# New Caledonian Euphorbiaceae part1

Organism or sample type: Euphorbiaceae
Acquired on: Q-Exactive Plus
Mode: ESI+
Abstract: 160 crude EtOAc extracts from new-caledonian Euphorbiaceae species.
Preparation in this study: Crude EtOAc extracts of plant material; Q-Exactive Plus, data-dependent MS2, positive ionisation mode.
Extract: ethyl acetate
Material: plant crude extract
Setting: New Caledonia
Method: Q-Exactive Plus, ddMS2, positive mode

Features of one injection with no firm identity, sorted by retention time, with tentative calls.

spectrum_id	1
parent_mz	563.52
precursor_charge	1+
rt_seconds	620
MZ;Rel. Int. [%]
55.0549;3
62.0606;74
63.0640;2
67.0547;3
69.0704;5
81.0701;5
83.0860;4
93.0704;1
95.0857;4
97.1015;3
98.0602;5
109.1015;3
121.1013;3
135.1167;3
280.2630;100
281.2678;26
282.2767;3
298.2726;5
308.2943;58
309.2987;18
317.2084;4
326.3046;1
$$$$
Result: Fragments with one fitting formula: 69.0704 C5H9+, 62.0606 C2H8NO+.

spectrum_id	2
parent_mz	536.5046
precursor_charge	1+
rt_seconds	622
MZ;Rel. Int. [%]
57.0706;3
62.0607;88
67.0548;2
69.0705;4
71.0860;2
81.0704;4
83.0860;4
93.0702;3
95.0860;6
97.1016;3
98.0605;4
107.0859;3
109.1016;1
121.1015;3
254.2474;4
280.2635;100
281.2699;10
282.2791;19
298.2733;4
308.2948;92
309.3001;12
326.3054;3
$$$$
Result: Fragments with one fitting formula: 95.0860 C7H11+, 62.0607 C2H8NO+.

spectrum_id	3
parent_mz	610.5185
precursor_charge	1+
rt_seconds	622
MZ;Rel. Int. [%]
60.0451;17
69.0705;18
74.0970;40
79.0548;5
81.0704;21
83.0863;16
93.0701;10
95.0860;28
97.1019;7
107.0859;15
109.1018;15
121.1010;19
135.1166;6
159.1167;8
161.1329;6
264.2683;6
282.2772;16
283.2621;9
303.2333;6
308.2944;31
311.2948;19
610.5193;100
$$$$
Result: Fragments with one fitting formula: 161.1329 C12H17+, 159.1167 C12H15+, 135.1166 C10H15+, 109.1018 C8H13+, 107.0859 C8H11+, 97.1019 C7H13+, 95.0860 C7H11+, 93.0701 C7H9+, 83.0863 C6H11+, 81.0704 C6H9+, 79.0548 C6H7+, 74.0970 C4H12N+, 69.0705 C5H9+, 60.0451 C2H6NO+.

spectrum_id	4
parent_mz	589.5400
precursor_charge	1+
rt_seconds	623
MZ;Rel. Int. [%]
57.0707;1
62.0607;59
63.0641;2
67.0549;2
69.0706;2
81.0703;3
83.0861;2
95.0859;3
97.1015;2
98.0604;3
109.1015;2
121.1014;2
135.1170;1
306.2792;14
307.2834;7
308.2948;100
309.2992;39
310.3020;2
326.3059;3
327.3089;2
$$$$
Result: Ion C38H70NO3+, likely [M+H]+ of C38H69NO3; structure open. The selected precursor is its M+1 isotope peak.

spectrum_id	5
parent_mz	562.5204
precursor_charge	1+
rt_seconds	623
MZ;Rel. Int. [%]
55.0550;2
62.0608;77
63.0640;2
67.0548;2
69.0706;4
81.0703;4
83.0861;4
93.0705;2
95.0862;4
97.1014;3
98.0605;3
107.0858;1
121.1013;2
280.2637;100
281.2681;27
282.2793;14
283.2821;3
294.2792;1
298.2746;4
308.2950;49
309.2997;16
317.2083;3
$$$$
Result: Fragments with one fitting formula: 62.0608 C2H8NO+.

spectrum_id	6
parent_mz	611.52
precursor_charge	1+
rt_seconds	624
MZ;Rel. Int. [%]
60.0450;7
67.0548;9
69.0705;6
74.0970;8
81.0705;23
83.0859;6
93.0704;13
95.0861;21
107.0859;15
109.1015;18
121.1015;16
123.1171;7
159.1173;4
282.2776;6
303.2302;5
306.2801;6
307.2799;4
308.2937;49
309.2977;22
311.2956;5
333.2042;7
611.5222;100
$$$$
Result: Fragments with one fitting formula: 159.1173 C12H15+, 123.1171 C9H15+, 109.1015 C8H13+, 107.0859 C8H11+, 95.0861 C7H11+, 93.0704 C7H9+, 83.0859 C6H11+, 81.0705 C6H9+, 74.0970 C4H12N+, 69.0705 C5H9+, 67.0548 C5H7+, 60.0450 C2H6NO+.

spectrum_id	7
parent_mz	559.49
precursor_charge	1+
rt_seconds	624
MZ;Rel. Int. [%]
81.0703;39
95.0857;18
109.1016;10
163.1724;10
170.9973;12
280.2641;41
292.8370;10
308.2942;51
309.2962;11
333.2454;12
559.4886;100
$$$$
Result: Fragments with one fitting formula: 109.1016 C8H13+, 95.0857 C7H11+, 81.0703 C6H9+.

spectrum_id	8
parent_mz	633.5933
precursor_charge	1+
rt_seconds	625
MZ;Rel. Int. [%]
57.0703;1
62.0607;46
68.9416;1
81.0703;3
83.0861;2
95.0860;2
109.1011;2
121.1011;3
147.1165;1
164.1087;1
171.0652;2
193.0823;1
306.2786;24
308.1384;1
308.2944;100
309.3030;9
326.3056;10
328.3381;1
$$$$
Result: Fragments with one fitting formula: 62.0607 C2H8NO+.

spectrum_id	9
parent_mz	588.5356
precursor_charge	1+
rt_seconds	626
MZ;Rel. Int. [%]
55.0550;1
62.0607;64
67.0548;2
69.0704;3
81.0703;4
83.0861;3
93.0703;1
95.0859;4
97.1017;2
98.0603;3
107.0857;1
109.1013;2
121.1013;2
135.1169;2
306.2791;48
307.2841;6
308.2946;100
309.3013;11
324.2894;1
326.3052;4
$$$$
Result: Fragments with one fitting formula: 62.0607 C2H8NO+.

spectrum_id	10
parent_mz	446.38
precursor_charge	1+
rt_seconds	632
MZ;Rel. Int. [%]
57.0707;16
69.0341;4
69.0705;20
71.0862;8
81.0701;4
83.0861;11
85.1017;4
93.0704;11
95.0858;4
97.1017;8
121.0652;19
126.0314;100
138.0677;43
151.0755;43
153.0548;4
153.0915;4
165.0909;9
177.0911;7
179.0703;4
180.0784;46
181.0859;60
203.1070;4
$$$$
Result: Fragments with one fitting formula: 121.0652 C8H9O+, 97.1017 C7H13+, 93.0704 C7H9+, 83.0861 C6H11+, 71.0862 C5H11+, 69.0705 C5H9+, 57.0707 C4H9+.

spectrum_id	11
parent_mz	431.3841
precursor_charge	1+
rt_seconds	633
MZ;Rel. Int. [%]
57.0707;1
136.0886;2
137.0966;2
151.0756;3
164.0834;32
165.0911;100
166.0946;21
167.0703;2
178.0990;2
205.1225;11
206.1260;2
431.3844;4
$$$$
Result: Unknown.

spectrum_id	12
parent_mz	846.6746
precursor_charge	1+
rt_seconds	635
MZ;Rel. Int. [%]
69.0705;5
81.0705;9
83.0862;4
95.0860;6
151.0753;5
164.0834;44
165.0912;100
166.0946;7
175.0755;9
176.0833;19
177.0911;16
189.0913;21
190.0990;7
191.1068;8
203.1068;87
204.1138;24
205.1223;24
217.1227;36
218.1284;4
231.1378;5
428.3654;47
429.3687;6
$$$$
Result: Fragments with one fitting formula: 95.0860 C7H11+, 81.0705 C6H9+, 69.0705 C5H9+.

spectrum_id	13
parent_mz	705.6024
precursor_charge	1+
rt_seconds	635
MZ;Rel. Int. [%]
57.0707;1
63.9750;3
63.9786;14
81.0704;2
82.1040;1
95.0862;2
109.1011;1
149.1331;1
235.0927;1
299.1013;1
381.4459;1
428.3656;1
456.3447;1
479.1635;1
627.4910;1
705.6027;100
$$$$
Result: Fragments with one fitting formula: 149.1331 C11H17+, 109.1011 C8H13+, 95.0862 C7H11+, 81.0704 C6H9+, 57.0707 C4H9+.

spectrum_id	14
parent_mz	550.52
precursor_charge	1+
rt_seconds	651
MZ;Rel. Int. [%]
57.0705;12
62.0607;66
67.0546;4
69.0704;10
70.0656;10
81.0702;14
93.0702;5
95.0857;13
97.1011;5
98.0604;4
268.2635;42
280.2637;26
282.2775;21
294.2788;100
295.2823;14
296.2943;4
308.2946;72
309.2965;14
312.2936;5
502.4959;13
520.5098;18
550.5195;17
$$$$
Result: Fragments with one fitting formula: 97.1011 C7H13+, 95.0857 C7H11+, 81.0702 C6H9+, 70.0656 C4H8N+, 69.0704 C5H9+, 62.0607 C2H8NO+, 57.0705 C4H9+.

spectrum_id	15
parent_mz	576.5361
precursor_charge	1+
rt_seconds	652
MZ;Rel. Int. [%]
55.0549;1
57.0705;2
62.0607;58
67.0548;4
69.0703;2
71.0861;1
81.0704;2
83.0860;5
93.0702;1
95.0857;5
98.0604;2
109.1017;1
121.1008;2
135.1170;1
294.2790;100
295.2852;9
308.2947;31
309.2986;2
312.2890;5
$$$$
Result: Fragments with one fitting formula: 95.0857 C7H11+, 62.0607 C2H8NO+.

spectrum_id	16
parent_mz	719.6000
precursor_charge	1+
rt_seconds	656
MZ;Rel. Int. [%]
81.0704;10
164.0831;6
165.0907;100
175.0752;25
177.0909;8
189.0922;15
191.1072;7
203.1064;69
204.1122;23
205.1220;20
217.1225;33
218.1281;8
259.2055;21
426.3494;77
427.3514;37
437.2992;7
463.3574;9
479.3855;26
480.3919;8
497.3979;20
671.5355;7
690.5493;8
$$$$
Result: Fragments with one fitting formula: 81.0704 C6H9+.

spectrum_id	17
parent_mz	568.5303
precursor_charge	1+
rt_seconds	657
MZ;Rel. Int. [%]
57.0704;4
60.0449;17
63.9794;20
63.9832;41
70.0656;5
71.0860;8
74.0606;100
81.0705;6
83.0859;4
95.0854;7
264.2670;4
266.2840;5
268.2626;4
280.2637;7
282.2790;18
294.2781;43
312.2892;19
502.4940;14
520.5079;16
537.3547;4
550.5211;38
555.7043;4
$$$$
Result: Fragments with one fitting formula: 95.0854 C7H11+, 81.0705 C6H9+, 74.0606 C3H8NO+, 71.0860 C5H11+, 60.0449 C2H6NO+.
